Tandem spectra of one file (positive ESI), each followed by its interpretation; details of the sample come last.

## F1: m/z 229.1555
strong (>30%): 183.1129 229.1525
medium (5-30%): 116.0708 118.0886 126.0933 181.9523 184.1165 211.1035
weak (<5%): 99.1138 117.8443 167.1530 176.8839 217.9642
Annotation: C11H21N2O3+; most likely C11H20N2O3 as [M+H]+. No structure assigned. A better scan would help confirm this. (p = 0.91). RT 0.8 min.
Peak assignments: m/z 116.0708 C5H10NO2+ | m/z 167.1530 C10H19N2+ (loss of CH2O3) | m/z 183.1129 C9H15N2O2+ (loss of C2H6O) | m/z 229.1525 C11H21N2O3+ precursor

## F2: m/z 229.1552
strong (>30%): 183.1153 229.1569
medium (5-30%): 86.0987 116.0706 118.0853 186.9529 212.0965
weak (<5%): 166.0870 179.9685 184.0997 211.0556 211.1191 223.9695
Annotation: Fragments with one fitting formula: 118.0853 C5H12NO2+, 116.0706 C5H10NO2+. RT 0.8 min.

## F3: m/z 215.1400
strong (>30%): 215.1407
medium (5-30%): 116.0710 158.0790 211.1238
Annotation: Ion formula probably C10H19N2O3+. A better scan would help confirm this. RT 0.8 min.

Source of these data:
Species: Homo sapiens
Acquired on: maXis
Preparation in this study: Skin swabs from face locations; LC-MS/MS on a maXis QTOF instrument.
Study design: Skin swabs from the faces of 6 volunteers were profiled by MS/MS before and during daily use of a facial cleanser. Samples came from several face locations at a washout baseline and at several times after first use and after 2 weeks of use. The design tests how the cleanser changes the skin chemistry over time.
Time: day 14, 24 hours after use
Material: facial skin swab
Treatment: Colgate facial cleanser
Data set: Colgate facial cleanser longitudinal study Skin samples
